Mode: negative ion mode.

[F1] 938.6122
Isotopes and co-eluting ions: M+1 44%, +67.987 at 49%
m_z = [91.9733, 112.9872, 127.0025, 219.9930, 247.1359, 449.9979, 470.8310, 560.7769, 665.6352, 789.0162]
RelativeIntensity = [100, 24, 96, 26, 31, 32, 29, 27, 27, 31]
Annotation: Tentative composition C49H90NNaO12P-. This ion alone may not settle the call. RT 11.9 min. CE 27.5.

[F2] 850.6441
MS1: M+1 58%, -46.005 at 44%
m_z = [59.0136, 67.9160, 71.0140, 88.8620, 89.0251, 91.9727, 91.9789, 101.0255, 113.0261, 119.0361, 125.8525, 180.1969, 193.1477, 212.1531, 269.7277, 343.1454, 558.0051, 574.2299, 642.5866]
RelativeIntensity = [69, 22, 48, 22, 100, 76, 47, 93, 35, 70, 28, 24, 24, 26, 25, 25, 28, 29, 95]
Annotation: Small ions: 113.0261 C5H5O3-, 89.0251 C3H5O3-, 71.0140 C3H3O2-, 59.0136 C2H3O2-. Often a marker: 113.0261 (hexuronic acid or hexose fragment), 89.0251 (lactate); isomers are possible. RT 12.0 min. CE 27.5.

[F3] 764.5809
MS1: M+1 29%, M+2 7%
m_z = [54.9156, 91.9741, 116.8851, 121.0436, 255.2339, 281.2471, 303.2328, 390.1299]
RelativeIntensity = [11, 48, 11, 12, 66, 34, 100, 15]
label = ["", "", "", "", "C16H31O2-", "C18H33O2-", "C20H31O2-", ""]
Annotation: Ion formula C41H83NO9P-; adduct and structure open. A better scan would help confirm this. RT 12.4 min. CE 27.5.

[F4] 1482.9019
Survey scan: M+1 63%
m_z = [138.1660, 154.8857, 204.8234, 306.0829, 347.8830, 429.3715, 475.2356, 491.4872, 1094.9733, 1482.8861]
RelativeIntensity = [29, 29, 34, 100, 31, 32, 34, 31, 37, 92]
label = ["", "", "", "", "", "", "", "C33H63O2-", "", ""]
Annotation: Tentative composition C73H132N3O27-. Likely class: Sphingolipids. A better scan would help confirm this. RT 13.1 min. CE 27.5.
Chance of each structure for C73H133N3O27 [M-H]-: CCCCCCCCCCCCCC=CC(O)C(COC1OC(CO)C(OC2OC(CO)C(OC3OC(CO)C(O)C(O)C3NC(C)=O)C(OC3(C(=O)O)CC(O)C(NC(=O)CO)C(C(O)C(O)CO)O3)C2O)C(O)C1O)NC(=O)CCCCCCCCCCCCCCCCCCCCCCC, p=0.14 | GM2 t18:0/24:1, CCCCCCCCC=CCCCCCCCCCCCCCC(=O)NC(COC1OC(CO)C(OC2OC(CO)C(OC3OC(CO)C(O)C(O)C3NC(C)=O)C(OC3(C(=O)O)CC(O)C(NC(C)=O)C(C(O)C(O)CO)O3)C2O)C(O)C1O)C(O)C(O)CCCCCCCCCCCCCC, p=0.03 | something else, p=0.83

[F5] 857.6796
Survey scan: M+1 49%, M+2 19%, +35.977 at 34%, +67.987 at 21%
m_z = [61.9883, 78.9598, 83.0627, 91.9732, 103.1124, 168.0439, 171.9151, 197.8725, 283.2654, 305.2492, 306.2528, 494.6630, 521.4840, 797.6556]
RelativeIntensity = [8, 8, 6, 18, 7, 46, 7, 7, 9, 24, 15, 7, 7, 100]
label = ["", "O3P-", "C4H7N2-", "", "C6H15O-", "C4H11NO4P-", "", "", "C18H35O2-", "C20H33O2-", "", "", "", "C46H90N2O6P- (loss of C2H4O2)"]
Annotation: Lipid SM 42:2;O2 (C47H93N2O6P, [M+HCOO]-); chains and positions are not fixed. A better scan would help confirm this. RT 14.5 min. CE 27.5.

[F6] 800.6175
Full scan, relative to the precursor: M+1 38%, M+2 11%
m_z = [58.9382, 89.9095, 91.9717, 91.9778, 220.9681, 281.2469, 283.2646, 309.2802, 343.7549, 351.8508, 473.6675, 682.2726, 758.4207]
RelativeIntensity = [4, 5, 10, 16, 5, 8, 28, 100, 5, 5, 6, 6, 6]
label = ["", "", "", "", "", "", "C18H35O2-", "C20H37O2-", "", "", "", "", ""]
Annotation: Tentative composition C45H87NO8P-. This ion alone may not settle the call. RT 15.0 min. CE 27.5.

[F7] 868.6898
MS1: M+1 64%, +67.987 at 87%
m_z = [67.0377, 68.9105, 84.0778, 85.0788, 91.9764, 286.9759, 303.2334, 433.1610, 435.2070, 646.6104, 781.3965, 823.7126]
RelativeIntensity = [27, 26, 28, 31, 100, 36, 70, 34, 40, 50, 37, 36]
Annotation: Tentative composition C50H94NO10-. A better scan would help confirm this. RT 15.3 min. CE 27.5.

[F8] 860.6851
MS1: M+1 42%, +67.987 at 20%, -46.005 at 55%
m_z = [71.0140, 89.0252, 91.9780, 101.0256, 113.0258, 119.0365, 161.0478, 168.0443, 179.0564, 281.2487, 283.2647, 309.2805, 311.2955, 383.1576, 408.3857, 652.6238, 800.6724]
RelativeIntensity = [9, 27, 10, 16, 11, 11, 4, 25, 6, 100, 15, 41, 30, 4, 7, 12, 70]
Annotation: Neutral losses: C2H4O2 to 800.6724. Small ions: 113.0258 C5H5O3-, 89.0252 C3H5O3-, 71.0140 C3H3O2-. Often a marker: 89.0252 (lactate); isomers are possible. RT 15.4 min. CE 27.5.

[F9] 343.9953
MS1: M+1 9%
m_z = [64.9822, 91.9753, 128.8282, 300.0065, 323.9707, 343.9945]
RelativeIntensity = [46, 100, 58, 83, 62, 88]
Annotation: Likely inorganic or metal-containing ion. RT 15.6 min. CE 27.5.

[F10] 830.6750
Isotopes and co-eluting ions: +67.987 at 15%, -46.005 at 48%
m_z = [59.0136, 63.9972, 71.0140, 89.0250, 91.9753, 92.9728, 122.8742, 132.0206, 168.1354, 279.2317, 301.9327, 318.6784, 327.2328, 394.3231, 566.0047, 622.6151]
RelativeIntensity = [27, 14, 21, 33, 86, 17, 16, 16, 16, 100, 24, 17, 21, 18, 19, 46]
label = ["C2H3O2-", "", "C3H3O2-", "C3H5O3-", "", "", "", "", "", "C18H31O2-", "", "", "C22H31O2-", "", "", "C40H80NO3-"]
Annotation: Tentative composition C47H92NO10-. A better scan would help confirm this. RT 16.1 min. CE 27.5.

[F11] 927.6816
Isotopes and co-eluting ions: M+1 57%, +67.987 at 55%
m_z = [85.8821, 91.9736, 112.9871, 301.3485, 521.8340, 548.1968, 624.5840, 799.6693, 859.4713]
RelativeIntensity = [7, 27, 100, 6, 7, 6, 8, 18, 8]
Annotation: Tentative composition C49H97N2NaO10P-. This ion alone may not settle the call. RT 16.5 min. CE 27.5.

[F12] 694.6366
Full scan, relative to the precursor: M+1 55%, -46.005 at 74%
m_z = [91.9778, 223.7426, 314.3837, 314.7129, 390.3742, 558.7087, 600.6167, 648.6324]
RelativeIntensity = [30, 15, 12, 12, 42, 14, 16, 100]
label = ["", "", "", "", "C26H48NO-", "", "", "C42H82NO3- (loss of CH2O2)"]
Annotation: Tentative composition C43H84NO5-. Likely class: Sphingolipids. RT 16.9 min. CE 27.5.

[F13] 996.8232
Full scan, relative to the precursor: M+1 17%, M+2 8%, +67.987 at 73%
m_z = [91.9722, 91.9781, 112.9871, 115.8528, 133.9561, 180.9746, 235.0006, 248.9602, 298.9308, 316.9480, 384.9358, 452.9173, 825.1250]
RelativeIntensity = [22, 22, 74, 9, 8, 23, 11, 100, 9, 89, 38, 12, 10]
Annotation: Likely salt cluster ion: C15H11O26F6Na12-. RT 36.7 min. CE 27.5.

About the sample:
Organism or sample type: Mus musculus
Acquired on: Thermo Q Exactive Orbitrap
Run details: material: blood plasma; treatment: dimethyl fumarate; medium: linoleic acid-enriched diet; chromatography: Reversed phase; Thermo Acclaim C30 (150 x 2.1mm,3um); diet: LA; sample source: Plasma
Data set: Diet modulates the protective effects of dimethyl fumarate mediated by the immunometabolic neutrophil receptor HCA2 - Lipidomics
